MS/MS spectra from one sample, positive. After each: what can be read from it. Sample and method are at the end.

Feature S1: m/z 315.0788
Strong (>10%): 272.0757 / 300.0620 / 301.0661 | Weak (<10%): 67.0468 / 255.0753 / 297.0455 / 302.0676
Reads as metal adduct ion. Elutes at 12.2 min.

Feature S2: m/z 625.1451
Strong (>10%): 177.0551 [C10H9O3+] / 287.0544 [C15H11O6+] / 288.0572 | Weak (<10%): 121.0776 / 178.0558 / 339.1012 [C23H15O3+]
Tentatively COc1cc(C=CC(=O)OCC2OC(Oc3cc(O)c4c(=O)cc(-c5ccc(O)c(O)c5)oc4c3)C(O)C(O)C2O)ccc1O or a related isomer (C31H28O14, [M+H]+). Elutes at 8.1 min.
Ranked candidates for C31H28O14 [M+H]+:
Buddlenoid b, COc1cc(C=CC(=O)OCC2OC(Oc3cc(O)c4c(=O)c(O)c(-c5ccc(O)cc5)oc4c3)C(O)C(O)C2O)ccc1O: 0.10
COc1cc(C=CC(=O)OCC2OC(Oc3cc(O)c4c(=O)cc(-c5ccc(O)c(O)c5)oc4c3)C(O)C(O)C2O)ccc1O: 0.04
something else: 0.86

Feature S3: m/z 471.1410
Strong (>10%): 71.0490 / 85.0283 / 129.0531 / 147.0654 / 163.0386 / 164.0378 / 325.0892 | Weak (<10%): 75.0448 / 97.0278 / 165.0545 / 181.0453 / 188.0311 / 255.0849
Reads as metal adduct ion. Elutes at 5.6 min.

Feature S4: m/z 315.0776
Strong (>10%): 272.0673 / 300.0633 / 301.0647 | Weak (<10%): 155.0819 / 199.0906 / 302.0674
Reads as metal adduct ion. Elutes at 12.2 min.

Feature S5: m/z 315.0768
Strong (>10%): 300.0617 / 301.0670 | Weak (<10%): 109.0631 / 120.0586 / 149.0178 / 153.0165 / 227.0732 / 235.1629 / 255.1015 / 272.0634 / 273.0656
Reads as metal adduct ion. Elutes at 12.2 min.

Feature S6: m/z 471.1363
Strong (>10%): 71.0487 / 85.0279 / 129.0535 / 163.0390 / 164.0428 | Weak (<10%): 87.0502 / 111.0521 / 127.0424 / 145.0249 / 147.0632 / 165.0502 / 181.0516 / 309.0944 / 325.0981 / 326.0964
Reads as metal adduct ion. Elutes at 6.0 min.

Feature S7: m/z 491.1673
Strong (>10%): 121.0636 [C8H9O+] / 127.0373 [C6H7O3+] / 147.0432 [C9H7O2+] / 149.0598 [C9H9O2+] / 150.0639 / 167.0703 [C9H11O3+] | Weak (<10%): 81.0317 / 85.0284 [C4H5O2+] / 87.0438 / 91.0516 / 93.0695 [C7H9+] / 97.0283 / 99.0432 / 107.0469 / 109.0257 / 145.0476 [C6H9O4+] / 150.1089 / 163.0613 / 165.0608 / 168.0744 / 169.0828 / 309.0937 / 311.1097
Ion C21H31O13+, likely [M+H]+ of C21H30O13; structure open. Elutes at 8.3 min.

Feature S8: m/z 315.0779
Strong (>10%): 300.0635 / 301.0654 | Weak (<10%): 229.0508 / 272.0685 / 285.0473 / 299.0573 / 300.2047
Reads as metal adduct ion. Elutes at 12.5 min.

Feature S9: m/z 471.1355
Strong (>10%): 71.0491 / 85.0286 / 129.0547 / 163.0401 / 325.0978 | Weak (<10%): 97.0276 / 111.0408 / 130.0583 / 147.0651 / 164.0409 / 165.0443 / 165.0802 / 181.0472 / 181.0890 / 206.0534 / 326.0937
Reads as metal adduct ion. Elutes at 5.9 min.

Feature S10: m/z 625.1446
Strong (>10%): 177.0529 [C10H9O3+] / 178.0624 / 287.0567 [C15H11O6+] / 288.0597 | Weak (<10%): 145.0262 / 149.0656 / 321.0994 / 339.1072 [C16H19O8+] / 576.2897
Tentatively COc1cc(C=CC(=O)OCC2OC(Oc3cc(O)c4c(=O)cc(-c5ccc(O)c(O)c5)oc4c3)C(O)C(O)C2O)ccc1O or a related isomer (C31H28O14, [M+H]+). Elutes at 8.2 min.
Ranked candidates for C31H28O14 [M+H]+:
COc1cc(C=CC(=O)OCC2OC(Oc3cc(O)c4c(=O)cc(-c5ccc(O)c(O)c5)oc4c3)C(O)C(O)C2O)ccc1O: 0.11
something else: 0.89

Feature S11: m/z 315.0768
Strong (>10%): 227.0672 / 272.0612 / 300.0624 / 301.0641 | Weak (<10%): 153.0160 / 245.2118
Reads as metal adduct ion. Elutes at 12.1 min.

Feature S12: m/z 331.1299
Strong (>10%): 67.0536 / 69.0330 [C4H5O+] / 79.0537 [C6H7+] / 81.0341 [C5H5O+] / 81.0689 / 85.0288 [C4H5O2+] / 95.0857 [C7H11+] / 97.0269 / 105.0705 [C8H9+] / 107.0835 / 109.0648 [C7H9O+] / 123.0815 [C8H11O+] / 131.0525 [C6H11OS+] / 133.0609 / 151.0759 [C9H11O2+] / 152.0771 / 169.0855 [C9H13O3+] | Weak (<10%): 71.0458 / 73.0301 [C3H5O2+] / 91.0541 [C7H7+] / 93.0775 / 96.0865 / 107.0557 / 109.0989 / 121.0673 [C5H13OS+] / 127.0373 / 161.0892
Tentative composition C12H24N2NaO5S+. The call may need more than this one scan. Elutes at 8.8 min.

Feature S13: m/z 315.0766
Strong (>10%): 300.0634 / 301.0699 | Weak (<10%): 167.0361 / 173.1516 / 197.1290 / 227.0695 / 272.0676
Reads as metal adduct ion. Elutes at 12.2 min.

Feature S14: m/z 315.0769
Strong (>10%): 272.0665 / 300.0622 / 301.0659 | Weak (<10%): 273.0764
Reads as metal adduct ion. Elutes at 12.2 min.

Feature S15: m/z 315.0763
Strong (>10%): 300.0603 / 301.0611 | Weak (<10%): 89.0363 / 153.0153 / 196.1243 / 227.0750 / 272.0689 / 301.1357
Reads as metal adduct ion. Elutes at 12.2 min.

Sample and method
Sample origin: Eremophila dichroantha
MS platform: micrOTOF-Q II
Study design: Leaf extracts of 291 species and subspecies of the plant tribe Myoporeae, mainly Eremophila, were profiled by untargeted LC-MS/MS to build a molecular network of chemical diversity. Samples are grouped by phylogenetic clade, leaf traits, pollination, distribution and traditional use. Pooled QC samples are included.
Phylogenetic clade: h
Material: leaf extract
Setting: southwestern temperate
Study: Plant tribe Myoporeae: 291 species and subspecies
Tags: Eremophila, Scrophulariaceae, Myoporeae, diterpenoid, serrulatane, viscidane
